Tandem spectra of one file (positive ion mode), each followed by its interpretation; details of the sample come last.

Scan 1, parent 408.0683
92.0494 | 0.210 C6H6N+,
101.0167 | 0.108 C3H5N2S+,
108.0443 | 0.281 C6H6NO+,
125.0596 | 0.041 C7H9O2+,
153.0545 | 0.039 C8H9O3+,
156.0114 | 0.911 C6H6NO2S+,
202.0777 | 0.374,
203.0808 | 0.041,
203.0857 | 0.039,
235.0535 | 0.606 C11H11N2O2S+,
252.0562 | 0.103 C11H12N2O3S+•,
253.0642 | 0.415 C11H13N2O3S+,
256.0209 | 0.116 C9H10N3O2S2+,
408.0682 | 1.000 precursor
ID: Best ion formula, uncertain: C17H18N3O5S2+. Likely class: Benzene and substituted derivatives. RT = 238 s

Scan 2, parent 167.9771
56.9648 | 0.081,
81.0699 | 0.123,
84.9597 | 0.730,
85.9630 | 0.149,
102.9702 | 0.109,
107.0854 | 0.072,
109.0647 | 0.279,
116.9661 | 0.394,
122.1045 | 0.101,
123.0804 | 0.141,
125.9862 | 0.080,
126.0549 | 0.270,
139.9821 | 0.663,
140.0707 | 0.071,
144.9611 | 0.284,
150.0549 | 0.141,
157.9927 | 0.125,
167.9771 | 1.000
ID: Mass differences fit CO to 139.9821. No confident formula. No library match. RT = 283 s

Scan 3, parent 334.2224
93.0699 | 0.099 C7H9+,
95.0855 | 0.116 C7H11+,
97.0648 | 0.569 C6H9O+,
99.0440 | 0.194 C5H7O2+,
101.0597 | 0.289 C5H9O2+,
109.0647 | 0.161 C7H9O+,
111.0804 | 0.230 C7H11O+,
113.0596 | 0.240 C6H9O2+,
115.0754 | 0.217 C6H11O2+,
123.0804 | 0.171,
125.0597 | 0.104 C7H9O2+,
131.0703 | 0.125 C6H11O3+,
137.0962 | 0.101,
139.0754 | 0.111 C8H11O2+,
153.0910 | 0.096 C9H13O2+,
179.1068 | 0.131 C11H15O2+,
202.0777 | 1.000,
213.1122 | 0.137
ID: Ion C16H32NO6+, likely [M+NH4]+ of C16H28O6; structure open. RT = 266 s

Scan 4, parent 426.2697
55.0543 | 0.083 C4H7+,
59.0492 | 0.127 C3H7O+,
69.0699 | 0.086 C5H9+,
73.0648 | 0.098 C4H9O+,
95.0855 | 0.086 C7H11+,
97.0648 | 0.553 C6H9O+,
99.0440 | 0.216 C5H7O2+,
101.0596 | 0.277 C5H9O2+,
109.0647 | 0.132 C7H9O+,
111.0803 | 0.116 C7H11O+,
113.0597 | 0.239 C6H9O2+,
115.0753 | 0.148 C6H11O2+,
123.0804 | 0.156,
125.0598 | 0.070 C7H9O2+,
131.0703 | 0.109 C6H11O3+,
202.0777 | 1.000,
203.0810 | 0.082,
203.0857 | 0.086 C16H11+
ID: Ion C19H40NO9+, likely [M+NH4]+ of C19H36O9; structure open. RT = 284 s

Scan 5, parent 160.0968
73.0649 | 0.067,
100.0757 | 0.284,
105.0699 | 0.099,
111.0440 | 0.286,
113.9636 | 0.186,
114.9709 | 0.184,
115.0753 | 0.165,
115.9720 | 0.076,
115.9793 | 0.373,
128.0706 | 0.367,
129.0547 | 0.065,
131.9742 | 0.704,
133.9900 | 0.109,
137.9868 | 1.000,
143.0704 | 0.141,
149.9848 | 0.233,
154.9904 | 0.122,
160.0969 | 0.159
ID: Best ion formula, uncertain: C7H14NO3+. Much of the strong signal is not assigned to this ion. RT = 289 s

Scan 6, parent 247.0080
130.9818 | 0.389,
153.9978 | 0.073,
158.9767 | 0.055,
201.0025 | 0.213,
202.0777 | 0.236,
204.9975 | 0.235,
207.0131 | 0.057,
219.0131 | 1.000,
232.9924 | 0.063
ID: Mass differences fit CO to 219.0131, C2H2O to 204.9975, CH2O2 to 201.0025. Tentative formulas, best first: C8H7O9+ 0.61. If C8H7O9+: fragments: 232.9924 C7H5O9+, 219.0131 C7H7O8+, 204.9975 C6H5O8+, 201.0025 C7H5O7+, 158.9767 CH3O9+. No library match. RT = 278 s

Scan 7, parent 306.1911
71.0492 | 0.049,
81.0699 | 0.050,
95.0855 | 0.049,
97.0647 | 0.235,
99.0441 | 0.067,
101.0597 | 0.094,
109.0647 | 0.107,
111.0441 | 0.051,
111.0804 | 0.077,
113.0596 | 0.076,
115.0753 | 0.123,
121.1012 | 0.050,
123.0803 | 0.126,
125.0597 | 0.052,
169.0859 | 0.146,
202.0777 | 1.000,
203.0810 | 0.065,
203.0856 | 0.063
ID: Best ion formula, uncertain: C14H28NO6+. Another ion of the same compound would help confirm this. Much of the strong signal is not assigned to this ion. RT = 282 s

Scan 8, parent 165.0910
43.0179 | 0.169 C2H3O+,
56.9648 | 0.134,
85.0284 | 0.127 C4H5O2+ loss of C6H8,
95.0855 | 0.155 C7H11+ loss of C3H2O2,
97.9913 | 0.125,
107.0855 | 0.123 C8H11+ loss of C2H2O2,
109.0648 | 0.086 C7H9O+ loss of C3H4O,
109.1011 | 0.177 C8H13+ loss of C2O2,
118.9630 | 0.107,
119.0855 | 0.278 C9H11+ loss of CH2O2,
121.0648 | 0.212 C8H9O+ loss of C2H4O,
121.1011 | 0.089,
123.0804 | 0.790,
137.0961 | 0.185,
141.9784 | 0.836,
147.0804 | 0.312 C10H11O+ loss of H2O,
149.0597 | 0.178 C9H9O2+ loss of CH4,
165.0910 | 1.000 precursor
ID: The ion is C10H13O2+. RT = 285 s

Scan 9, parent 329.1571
80.0233 | 0.106,
83.0103 | 0.035 C2H4NaO2+,
95.0467 | 0.089 C4H8NaO+,
98.9841 | 0.165,
121.0623 | 0.042 C6H10NaO+,
123.0416 | 0.377,
125.0208 | 0.066 C4H6NaO3+,
137.0573 | 0.284 C6H10NaO2+,
138.0650 | 0.103,
165.0522 | 0.048 C7H10NaO3+,
181.0834 | 0.281 C8H14NaO3+,
183.0627 | 0.346 C7H12NaO4+,
197.0784 | 0.346 C8H14NaO4+,
202.0777 | 0.095,
237.1097 | 0.038 C11H18NaO4+ loss of C3H8O3,
239.0889 | 0.033 C10H16NaO5+ loss of C4H10O2,
255.1202 | 0.533 C11H20NaO5+ loss of C3H6O2,
329.1571 | 1.000 precursor
ID: Ion C14H26NaO7+, likely [M+Na]+ of C14H26O7; structure open. RT = 279 s

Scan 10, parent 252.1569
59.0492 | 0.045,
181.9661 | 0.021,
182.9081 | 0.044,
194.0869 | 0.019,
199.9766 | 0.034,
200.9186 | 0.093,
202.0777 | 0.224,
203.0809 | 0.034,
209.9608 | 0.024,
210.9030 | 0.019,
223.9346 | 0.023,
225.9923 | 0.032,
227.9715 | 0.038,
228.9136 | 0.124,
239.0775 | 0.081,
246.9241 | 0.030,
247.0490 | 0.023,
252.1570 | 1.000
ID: The ion is C12H23NNaO3+. Another ion of the same compound would help confirm this. RT = 244 s

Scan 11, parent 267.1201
95.0855 | 0.055 C7H11+,
107.0855 | 0.029 C8H11+,
109.0647 | 0.066 C7H9O+,
109.1011 | 0.043 C8H13+,
113.0596 | 0.042 C6H9O2+,
119.0855 | 0.029 C9H11+,
121.1012 | 0.051,
123.0416 | 0.072,
123.0804 | 0.114,
163.1119 | 0.033 C11H15O+,
169.0860 | 0.078 C9H13O3+ loss of C3H7NaO2,
179.0678 | 0.096 C8H12NaO3+ loss of C4H8O2,
179.1040 | 0.113 C9H16NaO2+ loss of C3H4O3,
202.0777 | 0.226,
209.0784 | 0.266 C9H14NaO4+ loss of C3H6O,
221.1150 | 0.042 C11H18NaO3+ loss of CH2O2,
249.1099 | 0.043 C12H18NaO4+ loss of H2O,
267.1203 | 1.000 precursor
ID: Ion C12H20NaO5+, likely [M+Na]+ of C12H20O5; structure open. RT = 244 s

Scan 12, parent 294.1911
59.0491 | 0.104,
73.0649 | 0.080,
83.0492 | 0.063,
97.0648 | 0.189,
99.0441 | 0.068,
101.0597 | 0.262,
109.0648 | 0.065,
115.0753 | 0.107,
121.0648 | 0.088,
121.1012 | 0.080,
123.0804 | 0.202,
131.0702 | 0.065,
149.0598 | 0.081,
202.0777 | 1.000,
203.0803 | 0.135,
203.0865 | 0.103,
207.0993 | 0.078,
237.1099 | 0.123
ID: Best ion formula, uncertain: C13H28NO6+. Much of the strong signal is not assigned to this ion. RT = 277 s

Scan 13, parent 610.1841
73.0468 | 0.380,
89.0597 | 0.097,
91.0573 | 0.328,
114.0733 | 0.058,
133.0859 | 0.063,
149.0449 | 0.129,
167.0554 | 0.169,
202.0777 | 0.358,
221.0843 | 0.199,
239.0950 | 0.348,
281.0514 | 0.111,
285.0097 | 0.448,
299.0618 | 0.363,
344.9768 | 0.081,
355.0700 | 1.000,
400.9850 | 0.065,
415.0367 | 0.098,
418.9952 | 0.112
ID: By mass alone: 133.0859 C6H13O3+, 89.0597 C4H9O2+. No confident formula. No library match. RT = 247 s

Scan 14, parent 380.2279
57.0336 | 0.091 C3H5O+,
59.0492 | 0.132 C3H7O+,
69.0699 | 0.119 C5H9+,
73.0648 | 0.100 C4H9O+,
95.0856 | 0.115 C7H11+,
97.0648 | 0.379 C6H9O+,
99.0441 | 0.102 C5H7O2+,
101.0596 | 0.389 C5H9O2+,
109.0648 | 0.146 C7H9O+,
111.0440 | 0.102 C6H7O2+,
113.0596 | 0.150 C6H9O2+,
115.0752 | 0.142 C6H11O2+,
123.0804 | 0.137,
131.0702 | 0.139 C6H11O3+,
202.0777 | 1.000,
216.0656 | 0.152,
362.0266 | 0.252,
380.2283 | 0.238 precursor
ID: Ion C17H34NO8+, likely [M+NH4]+ of C17H30O8; structure open. RT = 286 s

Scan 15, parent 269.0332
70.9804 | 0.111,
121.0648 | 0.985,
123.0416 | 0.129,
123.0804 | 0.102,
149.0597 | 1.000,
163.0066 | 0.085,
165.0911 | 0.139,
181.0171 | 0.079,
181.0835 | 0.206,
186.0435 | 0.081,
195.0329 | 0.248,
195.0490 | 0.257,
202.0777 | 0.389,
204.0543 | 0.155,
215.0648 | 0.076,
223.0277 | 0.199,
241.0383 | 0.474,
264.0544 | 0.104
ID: Probably not a sample metabolite as such: calcium adduct ion, CaC10H13O6+. RT = 278 s

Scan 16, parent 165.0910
43.0179 | 0.156 C2H3O+,
81.0699 | 0.072 C6H9+ loss of C4H4O2,
82.9419 | 0.068,
85.0285 | 0.080 C4H5O2+ loss of C6H8,
91.0542 | 0.063 C7H7+ loss of C3H6O2,
93.0699 | 0.067 C7H9+ loss of C3H4O2,
95.0855 | 0.156 C7H11+ loss of C3H2O2,
105.0698 | 0.080 C8H9+ loss of C2H4O2,
107.0856 | 0.065 C8H11+ loss of C2H2O2,
109.1012 | 0.155 C8H13+ loss of C2O2,
118.9631 | 0.158,
119.0855 | 0.224 C9H11+ loss of CH2O2,
121.1012 | 0.077,
123.0804 | 0.607,
137.0961 | 0.154,
141.9785 | 1.000,
147.0805 | 0.244 C10H11O+ loss of H2O,
165.0910 | 0.862 precursor
ID: The ion is C10H13O2+. RT = 248 s

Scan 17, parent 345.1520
123.0416 | 1.000,
125.0209 | 0.064 C4H6NaO3+,
137.0573 | 0.487 C6H10NaO2+,
165.0521 | 0.083 C7H10NaO3+,
179.0678 | 0.159 C8H12NaO3+,
197.0784 | 0.650 C8H14NaO4+,
202.0777 | 0.436,
203.0805 | 0.050,
203.0860 | 0.049,
211.0940 | 0.072 C9H16NaO4+,
271.1152 | 0.426 C11H20NaO6+ loss of C3H6O2,
345.1521 | 0.535 precursor
ID: Ion C14H26NaO8+, likely [M+Na]+ of C14H26O8; structure open. RT = 261 s

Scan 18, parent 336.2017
59.0491 | 0.115 C3H7O+,
95.0855 | 0.260 C7H11+,
97.0647 | 0.694 C6H9O+,
99.0440 | 0.335 C5H7O2+,
101.0596 | 0.872 C5H9O2+,
109.0647 | 0.167 C7H9O+,
111.0440 | 0.130 C6H7O2+,
115.0753 | 0.739 C6H11O2+,
121.1012 | 0.165,
123.0804 | 1.000,
125.0597 | 0.125 C7H9O2+,
137.0959 | 0.125,
141.0910 | 0.120 C8H13O2+,
145.0496 | 0.094 C6H9O4+,
157.0860 | 0.125 C8H13O3+,
169.0858 | 0.195 C9H13O3+,
202.0777 | 0.633,
203.0910 | 0.104 C9H15O5+
ID: Ion C15H30NO7+, likely [M+NH4]+ of C15H26O7; structure open. RT = 272 s

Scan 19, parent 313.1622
80.0233 | 0.070,
91.0542 | 0.061 C7H7+,
95.0467 | 0.079 C4H8NaO+,
123.0416 | 0.193,
125.0210 | 0.028 C4H6NaO3+,
137.0572 | 0.047 C6H10NaO2+,
138.0651 | 0.131,
149.0233 | 0.030,
181.0835 | 0.659 C8H14NaO3+,
183.0627 | 0.398 C7H12NaO4+,
195.0992 | 0.114 C9H16NaO3+,
202.0777 | 0.121,
255.1203 | 0.095 C11H20NaO5+ loss of C3H6O,
313.1622 | 1.000 precursor
ID: Ion C14H26NaO6+, likely [M+Na]+ of C14H26O6; structure open. RT = 273 s

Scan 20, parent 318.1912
97.0647 | 0.399 C6H9O+,
99.0440 | 0.217 C5H7O2+,
101.0597 | 0.288 C5H9O2+,
109.0647 | 0.114 C7H9O+,
111.0441 | 0.120 C6H7O2+,
113.0597 | 0.103 C6H9O2+,
115.0753 | 0.166 C6H11O2+,
123.0805 | 0.189,
124.9521 | 0.155,
125.0597 | 0.081 C7H9O2+,
137.0960 | 0.203,
141.0910 | 0.125 C8H13O2+,
169.0858 | 0.188 C9H13O3+,
179.1067 | 0.152,
189.0523 | 0.145,
202.0777 | 1.000,
203.0811 | 0.122,
318.1907 | 0.118 precursor
ID: The ion is C15H28NO6+. Likely class: Fatty Acyls. A better scan would help confirm this. RT = 276 s

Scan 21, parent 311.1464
69.0699 | 0.072 C5H9+,
95.0856 | 0.072 C7H11+,
97.0648 | 0.065 C6H9O+,
109.1012 | 0.109 C8H13+,
121.0624 | 0.166 C6H10NaO+,
123.0417 | 0.418,
123.0805 | 0.102,
123.1167 | 0.062,
164.0809 | 0.069,
165.0523 | 0.060 C7H10NaO3+,
179.0678 | 0.126 C8H12NaO3+,
181.0835 | 0.272 C8H14NaO3+,
202.0777 | 0.131,
223.0941 | 0.116 C10H16NaO4+ loss of C4H8O2,
237.1098 | 0.277 C11H18NaO4+ loss of C3H6O2,
253.1048 | 0.102 C11H18NaO5+ loss of C3H6O,
253.1410 | 0.101 C12H22NaO4+ loss of C2H2O2,
311.1468 | 1.000 precursor
ID: Ion C14H24NaO6+, likely [M+Na]+ of C14H24O6; structure open. RT = 268 s

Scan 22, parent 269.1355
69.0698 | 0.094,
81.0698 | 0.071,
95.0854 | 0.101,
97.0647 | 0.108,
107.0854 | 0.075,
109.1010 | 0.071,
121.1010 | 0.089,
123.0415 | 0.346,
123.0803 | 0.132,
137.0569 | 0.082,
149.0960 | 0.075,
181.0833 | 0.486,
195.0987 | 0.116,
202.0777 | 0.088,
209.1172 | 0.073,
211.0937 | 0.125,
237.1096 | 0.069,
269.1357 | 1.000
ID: Mass differences fit CH4O to 237.1096. By mass alone: 109.1010 C8H13+, 107.0854 C8H11+, 97.0647 C6H9O+, 95.0854 C7H11+, 81.0698 C6H9+, 69.0698 C5H9+. No confident formula. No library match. RT = 250 s

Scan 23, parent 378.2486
85.0284 | 0.090 C4H5O2+,
93.0699 | 0.058 C7H9+,
95.0855 | 0.137 C7H11+,
97.0648 | 0.526 C6H9O+,
99.0440 | 0.091 C5H7O2+,
101.0597 | 0.178 C5H9O2+,
111.0804 | 0.161 C7H11O+,
113.0960 | 0.063 C7H13O+,
115.0754 | 0.118 C6H11O2+,
123.0804 | 0.398,
125.0597 | 0.084 C7H9O2+,
139.0753 | 0.164 C8H11O2+,
157.0860 | 0.099 C8H13O3+,
183.1015 | 0.083 C10H15O3+,
202.0777 | 1.000,
203.0808 | 0.061,
203.0858 | 0.085,
378.2488 | 0.154 precursor
ID: Ion C18H36NO7+, likely [M+NH4]+ of C18H32O7; structure open. RT = 257 s

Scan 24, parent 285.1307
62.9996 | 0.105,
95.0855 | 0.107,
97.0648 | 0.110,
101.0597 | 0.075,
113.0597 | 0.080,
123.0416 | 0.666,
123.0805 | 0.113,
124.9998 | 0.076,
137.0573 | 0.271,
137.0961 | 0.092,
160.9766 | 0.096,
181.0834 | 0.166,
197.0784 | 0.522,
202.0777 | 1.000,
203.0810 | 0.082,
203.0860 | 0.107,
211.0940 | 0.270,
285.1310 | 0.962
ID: By mass alone: 113.0597 C6H9O2+, 101.0597 C5H9O2+, 97.0648 C6H9O+, 95.0855 C7H11+. No confident formula. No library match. RT = 270 s

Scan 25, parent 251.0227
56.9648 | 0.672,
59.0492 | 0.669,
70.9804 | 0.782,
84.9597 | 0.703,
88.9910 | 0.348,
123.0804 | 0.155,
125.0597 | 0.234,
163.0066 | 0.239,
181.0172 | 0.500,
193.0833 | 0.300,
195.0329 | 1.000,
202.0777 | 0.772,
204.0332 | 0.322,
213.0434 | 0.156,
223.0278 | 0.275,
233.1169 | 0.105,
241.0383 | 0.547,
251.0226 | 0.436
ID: Probably not a sample metabolite as such: calcium adduct ion, CaC10H11O5+. RT = 278 s

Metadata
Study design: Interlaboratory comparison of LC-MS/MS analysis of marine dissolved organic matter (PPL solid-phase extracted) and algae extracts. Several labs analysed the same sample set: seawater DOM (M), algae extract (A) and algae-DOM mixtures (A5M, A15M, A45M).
Run type: pooled QC
Method: laboratory 19
Data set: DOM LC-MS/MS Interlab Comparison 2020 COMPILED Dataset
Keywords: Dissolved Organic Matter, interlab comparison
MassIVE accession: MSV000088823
